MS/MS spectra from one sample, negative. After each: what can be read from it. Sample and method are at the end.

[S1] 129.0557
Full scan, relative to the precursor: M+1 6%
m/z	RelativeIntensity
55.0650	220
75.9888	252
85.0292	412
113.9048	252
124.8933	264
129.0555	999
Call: Ion C6H9O3-, likely [M-H]- of C6H10O3; structure open. Retention time: 37.3 min. Energy setting: 25.

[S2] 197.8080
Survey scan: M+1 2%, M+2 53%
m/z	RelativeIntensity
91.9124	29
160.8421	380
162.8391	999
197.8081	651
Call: Reads as inorganic or metal-containing ion. Retention time: 37.3 min. Energy setting: 25.

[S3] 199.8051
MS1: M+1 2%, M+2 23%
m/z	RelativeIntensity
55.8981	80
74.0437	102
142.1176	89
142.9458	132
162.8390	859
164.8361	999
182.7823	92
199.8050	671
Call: Reads as inorganic or metal-containing ion. Retention time: 37.3 min. Energy setting: 25.

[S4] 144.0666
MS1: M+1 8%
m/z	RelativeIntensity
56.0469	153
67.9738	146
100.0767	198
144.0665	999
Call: Ion C6H10NO3-, likely [M-H]- of C6H11NO3; structure open. Retention time: 37.5 min. Energy setting: 25.

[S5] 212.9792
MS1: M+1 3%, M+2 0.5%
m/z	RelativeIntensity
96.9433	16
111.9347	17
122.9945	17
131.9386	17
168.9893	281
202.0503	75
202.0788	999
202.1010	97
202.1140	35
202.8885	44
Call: Ion formula C4F7O2-; adduct and structure open. Some main peaks are unassigned, so the spectrum may be mixed. Retention time: 37.6 min. Energy setting: 25.

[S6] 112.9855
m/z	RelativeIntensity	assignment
51.9716	28
61.4753	27
66.2937	31
68.9953	999	CF3- loss of CO2
69.3250	27
99.3216	26
104.4086	27
112.9852	61	precursor
Call: Ion C2F3O2-, likely [M-H]- of C2HF3O2; structure open. Likely class: Carboxylic acids and derivatives. This scan alone may not settle the call. Retention time: 37.6 min. Energy setting: 25.
Chance of each structure for C2HF3O2 [M-H]-: Trifluoroacetic acid, O=C(O)C(F)(F)F, p=45%; 2,2-difluoro-2-hydroxyacetyl fluoride, O=C(F)C(O)(F)F, p=9%; difluoromethyl carbonofluoridate, O=C(F)OC(F)F, p=4%; something else, p=42%

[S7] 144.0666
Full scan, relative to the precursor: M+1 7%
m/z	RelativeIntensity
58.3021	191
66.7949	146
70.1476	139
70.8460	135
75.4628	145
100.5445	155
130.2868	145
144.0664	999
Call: Ion formula C6H10NO3-; adduct and structure open. This scan alone may not settle the call. Retention time: 37.8 min. Energy setting: 25.

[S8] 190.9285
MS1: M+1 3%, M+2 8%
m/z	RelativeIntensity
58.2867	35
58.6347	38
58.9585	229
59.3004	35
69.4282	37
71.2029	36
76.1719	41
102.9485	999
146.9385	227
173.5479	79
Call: Reads as inorganic or metal-containing ion. Retention time: 37.9 min. Energy setting: 25.

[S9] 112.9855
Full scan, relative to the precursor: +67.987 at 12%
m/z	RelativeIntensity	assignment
68.9953	999	CF3- loss of CO2
69.9863	25
109.1213	23
112.9852	93	precursor
Call: Tentatively Trifluoroacetic acid, O=C(O)C(F)(F)F (C2HF3O2, [M-H]-). Likely class: Carboxylic acids and derivatives. Retention time: 37.9 min. Energy setting: 25.
Chance of each structure for C2HF3O2 [M-H]-: Trifluoroacetic acid, O=C(O)C(F)(F)F, p=65%; 2,2-difluoro-2-hydroxyacetyl fluoride, O=C(F)C(O)(F)F, p=9%; difluoromethyl carbonofluoridate, O=C(F)OC(F)F, p=4%; something else, p=22%

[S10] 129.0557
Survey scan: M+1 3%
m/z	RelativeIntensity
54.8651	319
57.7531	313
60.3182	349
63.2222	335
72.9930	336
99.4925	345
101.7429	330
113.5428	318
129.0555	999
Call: Ion formula C6H9O3-; adduct and structure open. This scan alone may not settle the call. Some main peaks are unassigned, so the spectrum may be mixed. Retention time: 37.9 min. Energy setting: 25.

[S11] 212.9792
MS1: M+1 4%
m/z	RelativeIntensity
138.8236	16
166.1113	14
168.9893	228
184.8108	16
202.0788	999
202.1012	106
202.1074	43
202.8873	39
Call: Ion formula C4F7O2-; adduct and structure open. Some main peaks are unassigned, so the spectrum may be mixed. Retention time: 38.0 min. Energy setting: 25.

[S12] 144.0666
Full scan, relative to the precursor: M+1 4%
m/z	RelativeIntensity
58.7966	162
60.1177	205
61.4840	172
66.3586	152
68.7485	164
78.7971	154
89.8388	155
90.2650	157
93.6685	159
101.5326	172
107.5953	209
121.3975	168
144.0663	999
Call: Ion formula C6H10NO3-; adduct and structure open. This scan alone may not settle the call. Some main peaks are unassigned, so the spectrum may be mixed. Retention time: 38.1 min. Energy setting: 25.

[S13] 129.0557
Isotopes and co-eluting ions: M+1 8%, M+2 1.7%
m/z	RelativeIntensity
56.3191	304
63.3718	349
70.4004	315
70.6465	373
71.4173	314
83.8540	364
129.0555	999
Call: Ion formula C6H9O3-; adduct and structure open. This scan alone may not settle the call. Some main peaks are unassigned, so the spectrum may be mixed. Retention time: 38.1 min. Energy setting: 25.

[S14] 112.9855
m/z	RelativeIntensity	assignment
68.7363	25
68.9953	999	CF3- loss of CO2
70.3403	29
76.5965	24
78.3176	24
112.9853	71	precursor
Call: [M-H]- of C2HF3O2, probably Trifluoroacetic acid, O=C(O)C(F)(F)F. This scan alone may not settle the call. Retention time: 38.2 min. Energy setting: 25.
Chance of each structure for C2HF3O2 [M-H]-: Trifluoroacetic acid, O=C(O)C(F)(F)F, p=77%; something else, p=23%

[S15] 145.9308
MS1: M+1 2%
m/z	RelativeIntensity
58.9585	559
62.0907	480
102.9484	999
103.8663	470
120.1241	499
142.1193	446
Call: Reads as inorganic or metal-containing ion. This scan alone may not settle the call. Retention time: 38.2 min. Energy setting: 25.

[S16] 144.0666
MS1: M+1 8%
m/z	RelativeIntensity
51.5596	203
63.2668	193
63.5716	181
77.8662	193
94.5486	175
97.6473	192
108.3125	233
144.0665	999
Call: Ion formula C6H10NO3-; adduct and structure open. This scan alone may not settle the call. Retention time: 38.2 min. Energy setting: 25.

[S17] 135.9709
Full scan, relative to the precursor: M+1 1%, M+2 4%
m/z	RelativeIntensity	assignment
65.9364	38
80.9647	106	HO3S- loss of C2HNO
105.9601	47	CNO3S- loss of CH2O
135.9708	999	precursor
Call: Ion C2H2NO4S-, likely [M-H]- of C2H3NO4S; structure open. Retention time: 38.3 min. Energy setting: 25.
Chance of each structure for C2H3NO4S [M-H]-: methoxy azanylidynemethanesulfonate, COOS(=O)(=O)C#N, p=15%; cyanatomethanesulfonic acid, N#COCS(=O)(=O)O, p=3%; methyl N-(oxomethylidene)sulfamate, COS(=O)(=O)N=C=O, p=3%; something else, p=79%

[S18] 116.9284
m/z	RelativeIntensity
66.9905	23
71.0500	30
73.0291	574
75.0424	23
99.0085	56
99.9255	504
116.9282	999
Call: No confident match or formula. Retention time: 38.3 min. Energy setting: 25.

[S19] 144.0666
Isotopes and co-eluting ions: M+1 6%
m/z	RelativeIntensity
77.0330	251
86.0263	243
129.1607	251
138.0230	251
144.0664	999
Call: Ion C6H10NO3-, likely [M-H]- of C6H11NO3; structure open. Retention time: 38.3 min. Energy setting: 25.

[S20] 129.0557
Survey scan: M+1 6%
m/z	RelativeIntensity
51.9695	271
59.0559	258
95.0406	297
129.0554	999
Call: Ion formula C6H9O3-; adduct and structure open. Retention time: 38.4 min. Energy setting: 25.

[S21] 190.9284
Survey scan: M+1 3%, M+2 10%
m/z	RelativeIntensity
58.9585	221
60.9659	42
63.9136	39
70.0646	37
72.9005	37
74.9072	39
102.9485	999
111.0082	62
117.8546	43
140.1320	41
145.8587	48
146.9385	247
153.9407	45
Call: Reads as inorganic or metal-containing ion. Retention time: 38.5 min. Energy setting: 25.

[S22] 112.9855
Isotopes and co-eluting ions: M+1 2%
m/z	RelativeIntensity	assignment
52.7061	21
57.4044	21
62.7901	22
68.9953	999	CF3- loss of CO2
98.2263	18
112.9853	82	precursor
Call: Ion C2F3O2-, likely [M-H]- of C2HF3O2; structure open. This scan alone may not settle the call. Retention time: 38.6 min. Energy setting: 25.
Chance of each structure for C2HF3O2 [M-H]-: Trifluoroacetic acid, O=C(O)C(F)(F)F, p=45%; 2,2-difluoro-2-hydroxyacetyl fluoride, O=C(F)C(O)(F)F, p=9%; difluoromethyl carbonofluoridate, O=C(F)OC(F)F, p=4%; something else, p=42%

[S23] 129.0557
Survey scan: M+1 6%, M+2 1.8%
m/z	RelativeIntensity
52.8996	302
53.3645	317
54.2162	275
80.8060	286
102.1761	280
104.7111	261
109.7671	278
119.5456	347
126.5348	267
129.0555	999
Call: Ion formula C6H9O3-; adduct and structure open. This scan alone may not settle the call. Some main peaks are unassigned, so the spectrum may be mixed. Retention time: 38.6 min. Energy setting: 25.

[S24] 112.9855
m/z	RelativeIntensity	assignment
63.9432	15
68.9953	999	CF3- loss of CO2
69.0340	15
76.9032	15
112.9853	100	precursor
Call: Tentatively Trifluoroacetic acid, O=C(O)C(F)(F)F (C2HF3O2, [M-H]-). Likely class: Carboxylic acids and derivatives. Retention time: 38.7 min. Energy setting: 25.
Chance of each structure for C2HF3O2 [M-H]-: Trifluoroacetic acid, O=C(O)C(F)(F)F, p=51%; 2,2-difluoro-2-hydroxyacetyl fluoride, O=C(F)C(O)(F)F, p=10%; difluoromethyl carbonofluoridate, O=C(F)OC(F)F, p=4%; something else, p=35%

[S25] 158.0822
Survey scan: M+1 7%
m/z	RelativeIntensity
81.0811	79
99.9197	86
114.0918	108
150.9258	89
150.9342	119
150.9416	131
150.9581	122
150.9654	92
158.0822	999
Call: Ion formula probably C7H12NO3-. Retention time: 38.8 min. Energy setting: 25.

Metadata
Sample origin: Homo sapiens
Mass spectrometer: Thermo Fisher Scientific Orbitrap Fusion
Material: infant stool
Extract: methanol
Clinical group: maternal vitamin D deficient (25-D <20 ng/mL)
Sample metadata: sample source: Infant Stool MS Ionization; vitamin d status: Low; chromatography: Reversed phase; Phenomenex Luna C18 (100 mm x 1 mm, 3-micron, 100 angstrom Pore)
Project: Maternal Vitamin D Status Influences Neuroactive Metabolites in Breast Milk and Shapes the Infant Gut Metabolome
